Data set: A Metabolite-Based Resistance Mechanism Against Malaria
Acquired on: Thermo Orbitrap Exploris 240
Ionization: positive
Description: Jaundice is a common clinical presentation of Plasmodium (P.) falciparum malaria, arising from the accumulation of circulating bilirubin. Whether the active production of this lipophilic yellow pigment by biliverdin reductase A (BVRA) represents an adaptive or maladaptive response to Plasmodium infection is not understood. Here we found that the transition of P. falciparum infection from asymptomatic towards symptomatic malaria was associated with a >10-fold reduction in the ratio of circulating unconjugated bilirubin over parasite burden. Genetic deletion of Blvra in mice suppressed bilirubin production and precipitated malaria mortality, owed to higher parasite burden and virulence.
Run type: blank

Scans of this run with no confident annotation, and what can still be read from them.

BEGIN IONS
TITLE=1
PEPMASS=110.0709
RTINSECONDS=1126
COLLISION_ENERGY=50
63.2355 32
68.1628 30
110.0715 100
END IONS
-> The ion is C5H8N3+. A better scan would help confirm this.

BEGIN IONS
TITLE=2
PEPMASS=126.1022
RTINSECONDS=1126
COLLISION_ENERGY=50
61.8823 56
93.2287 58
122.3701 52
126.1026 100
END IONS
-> Tentative composition C6H12N3+. This ion alone may not settle the call. Much of the strong signal is not assigned to this ion. The spectrum may be mixed.

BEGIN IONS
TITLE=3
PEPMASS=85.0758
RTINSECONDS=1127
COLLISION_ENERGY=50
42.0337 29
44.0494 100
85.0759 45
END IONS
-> Tentative composition C4H9N2+. Estimated probability 0.89.
Annotated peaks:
  42.0337 = C2H4N+ (C2H5N lost)
  44.0494 = C2H6N+ (C2H3N lost)
  85.0759 = C4H9N2+ (precursor)

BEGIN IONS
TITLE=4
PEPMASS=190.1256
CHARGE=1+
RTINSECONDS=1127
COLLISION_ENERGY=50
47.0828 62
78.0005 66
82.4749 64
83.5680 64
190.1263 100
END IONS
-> Tentative composition C9H20NOS+. A better scan would help confirm this. Much of the strong signal is not assigned to this ion.

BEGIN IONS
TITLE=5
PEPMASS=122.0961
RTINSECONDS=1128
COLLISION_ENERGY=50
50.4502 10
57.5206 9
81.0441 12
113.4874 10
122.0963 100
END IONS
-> The ion is C8H12N+. A better scan would help confirm this.

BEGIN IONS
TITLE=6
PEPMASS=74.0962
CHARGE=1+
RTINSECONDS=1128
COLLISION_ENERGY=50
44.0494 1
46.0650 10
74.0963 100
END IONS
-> The ion is C4H12N+. Likely class: Organonitrogen compounds. May be an in-source fragment. Estimated probability 1.00.
Annotated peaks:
  44.0494 = C2H6N+ (C2H6 lost)
  46.0650 = C2H8N+ (C2H4 lost)
  74.0963 = C4H12N+ (precursor)

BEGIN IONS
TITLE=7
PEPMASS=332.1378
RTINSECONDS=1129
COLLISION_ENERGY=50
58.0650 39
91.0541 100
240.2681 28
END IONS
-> Candidate ion formulas, none certain: C11H28NO6P2+, score 0.12. The spectrum may be mixed.

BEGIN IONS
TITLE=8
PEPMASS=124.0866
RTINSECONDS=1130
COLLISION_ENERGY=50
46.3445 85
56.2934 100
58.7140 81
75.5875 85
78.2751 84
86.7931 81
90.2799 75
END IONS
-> The ion is C6H10N3+. A better scan would help confirm this. Much of the strong signal is not assigned to this ion. The spectrum may be mixed.

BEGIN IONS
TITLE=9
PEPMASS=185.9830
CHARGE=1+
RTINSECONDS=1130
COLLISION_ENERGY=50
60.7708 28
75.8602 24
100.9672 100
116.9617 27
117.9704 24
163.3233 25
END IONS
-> Likely inorganic or metal-containing ion. A better scan would help confirm this. Estimated probability 0.78.

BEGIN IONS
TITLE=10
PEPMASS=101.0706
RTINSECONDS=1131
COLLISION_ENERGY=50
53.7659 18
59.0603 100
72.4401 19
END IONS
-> Likely formula C4H8N2O ([M+H]+, ion C4H9N2O+). A better scan would help confirm this. Estimated probability 0.91.
Annotated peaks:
  59.0603 = C2H7N2+ (C2H2O lost)
Structure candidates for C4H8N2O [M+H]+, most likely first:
  N-(methyliminomethyl)acetamide, CN=CNC(C)=O: 0.07
  N-(1-aminoethylidene)acetamide, CC(=O)N=C(C)N: 0.05
  not listed: 0.88

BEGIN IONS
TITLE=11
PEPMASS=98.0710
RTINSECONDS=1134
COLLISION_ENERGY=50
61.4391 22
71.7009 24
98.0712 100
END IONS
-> The ion is C4H8N3+. A better scan would help confirm this.

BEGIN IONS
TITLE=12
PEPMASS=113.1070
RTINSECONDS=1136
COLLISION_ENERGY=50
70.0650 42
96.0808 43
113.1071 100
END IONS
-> The ion is C6H13N2+. Estimated probability 1.00.
Annotated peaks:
  70.0650 = C4H8N+ (C2H5N lost)
  96.0808 = C6H10N+ (NH3 lost)
  113.1071 = C6H13N2+ (precursor)
Structure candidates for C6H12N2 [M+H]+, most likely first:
  2,4,5-trimethyl-2,3-dihydro-1H-imidazole, CC1=C(C)NC(C)N1: 0.03
  5,6-dimethyl-1,2,3,6-tetrahydropyrazine, CC1=NCCNC1C: 0.03
  1,2,3,6,7,8-hexahydro-1,4-diazocine, C1=NCCNCCC1: 0.03
  1-[(2R)-pyrrolidin-2-yl]ethanimine, CC(=N)C1CCCN1: 0.03
  not listed: 0.88

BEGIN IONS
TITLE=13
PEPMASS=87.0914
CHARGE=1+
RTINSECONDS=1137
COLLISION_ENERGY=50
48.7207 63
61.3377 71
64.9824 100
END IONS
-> The ion is C4H11N2+. A better scan would help confirm this. Much of the strong signal is not assigned to this ion.

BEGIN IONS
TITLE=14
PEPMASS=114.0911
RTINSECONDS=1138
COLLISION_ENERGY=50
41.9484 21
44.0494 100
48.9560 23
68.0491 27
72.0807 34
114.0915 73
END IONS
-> Likely formula C6H11NO ([M+H]+, ion C6H12NO+). Estimated probability 0.70. The spectrum may be mixed.
Annotated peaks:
  44.0494 = C2H6N+ (C4H6O lost)
  68.0491 = C4H6N+ (C2H6O lost)
  72.0807 = C4H10N+ (C2H2O lost)
  114.0915 = C6H12NO+ (precursor)
Structure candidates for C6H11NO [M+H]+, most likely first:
  1-(2,3-dimethylaziridin-1-yl)ethanone, CC(=O)N1C(C)C1C: 0.09
  1-(2,2-dimethylaziridin-1-yl)ethanone, CC(=O)N1CC1(C)C: 0.07
  not listed: 0.84

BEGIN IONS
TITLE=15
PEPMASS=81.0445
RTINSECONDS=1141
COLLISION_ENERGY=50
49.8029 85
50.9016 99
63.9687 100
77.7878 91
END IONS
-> The ion is C4H5N2+. A better scan would help confirm this. Much of the strong signal is not assigned to this ion. The spectrum may be mixed.

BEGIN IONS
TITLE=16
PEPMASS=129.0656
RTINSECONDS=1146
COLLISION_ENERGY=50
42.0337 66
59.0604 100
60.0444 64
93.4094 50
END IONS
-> The ion is C5H9N2O2+. Estimated probability 0.98.
Annotated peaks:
  42.0337 = C2H4N+ (C3H5NO2 lost)
  59.0604 = C2H7N2+ (C3H2O2 lost)
  60.0444 = C2H6NO+ (C3H3NO lost)

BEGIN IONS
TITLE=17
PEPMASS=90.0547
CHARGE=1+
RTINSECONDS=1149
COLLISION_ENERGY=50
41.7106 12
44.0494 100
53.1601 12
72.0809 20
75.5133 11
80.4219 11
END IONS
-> Tentatively Alanine, CC(N)C(=O)O (C3H7NO2, [M+H]+). Estimated probability 0.51.
Annotated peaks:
  44.0494 = C2H6N+ (CH2O2 lost)
Structure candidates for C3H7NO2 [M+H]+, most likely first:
  Alanine, CC(N)C(=O)O: 0.51
  Sarcosine, CNCC(=O)O: 0.13
  not listed: 0.36

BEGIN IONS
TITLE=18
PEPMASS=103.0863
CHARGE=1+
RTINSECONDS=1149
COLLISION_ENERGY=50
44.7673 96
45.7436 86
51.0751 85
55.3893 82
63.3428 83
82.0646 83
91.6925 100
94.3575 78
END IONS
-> Tentative composition C4H11N2O+. This ion alone may not settle the call. Much of the strong signal is not assigned to this ion.

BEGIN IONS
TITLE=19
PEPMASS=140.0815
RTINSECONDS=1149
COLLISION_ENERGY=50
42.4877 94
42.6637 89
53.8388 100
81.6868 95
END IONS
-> Tentative composition C6H10N3O+. This ion alone may not settle the call. Much of the strong signal is not assigned to this ion.

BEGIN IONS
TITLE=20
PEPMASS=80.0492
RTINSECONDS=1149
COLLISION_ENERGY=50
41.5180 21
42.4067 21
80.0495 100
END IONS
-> Tentative composition C5H6N+. May be an in-source fragment.

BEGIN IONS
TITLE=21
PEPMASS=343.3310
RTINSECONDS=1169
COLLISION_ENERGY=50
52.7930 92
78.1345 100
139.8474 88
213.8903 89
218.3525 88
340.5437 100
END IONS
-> Tentative composition C20H43N2O2+. A better scan would help confirm this. Much of the strong signal is not assigned to this ion.

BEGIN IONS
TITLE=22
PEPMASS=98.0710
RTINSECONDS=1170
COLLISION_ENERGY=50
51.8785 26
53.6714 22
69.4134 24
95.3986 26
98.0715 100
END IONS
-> The ion is C4H8N3+. A better scan would help confirm this.

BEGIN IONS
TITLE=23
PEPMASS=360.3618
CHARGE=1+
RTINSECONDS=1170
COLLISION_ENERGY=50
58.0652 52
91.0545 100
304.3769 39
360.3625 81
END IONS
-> Tentatively Cetalkonium, CCCCCCCCCCCCCCCC[N+](C)(C)Cc1ccccc1 or a related isomer (C25H46N, [M]+). Likely class: Benzene and substituted derivatives. Estimated probability 0.67.
Annotated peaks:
  58.0652 = C3H8N+
  91.0545 = C7H7+
  360.3625 = C25H46N+ (precursor)
Structure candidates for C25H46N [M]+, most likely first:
  Cetalkonium, CCCCCCCCCCCCCCCC[N+](C)(C)Cc1ccccc1: 0.32
  not listed: 0.68

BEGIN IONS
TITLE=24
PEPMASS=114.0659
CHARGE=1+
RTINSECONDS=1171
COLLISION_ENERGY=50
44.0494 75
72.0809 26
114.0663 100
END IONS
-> The ion is C4H8N3O+. A better scan would help confirm this. Estimated probability 0.98. The spectrum may be mixed.
Annotated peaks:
  44.0494 = C2H6N+ (C2H2N2O lost)
  114.0663 = C4H8N3O+ (precursor)
Structure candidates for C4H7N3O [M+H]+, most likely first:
  Creatinine, CN1CC(=O)NC1=N: 0.23
  not listed: 0.77

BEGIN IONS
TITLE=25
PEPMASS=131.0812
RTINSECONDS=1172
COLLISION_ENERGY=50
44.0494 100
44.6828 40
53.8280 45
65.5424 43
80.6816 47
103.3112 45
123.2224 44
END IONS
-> The ion is C5H11N2O2+. A better scan would help confirm this.
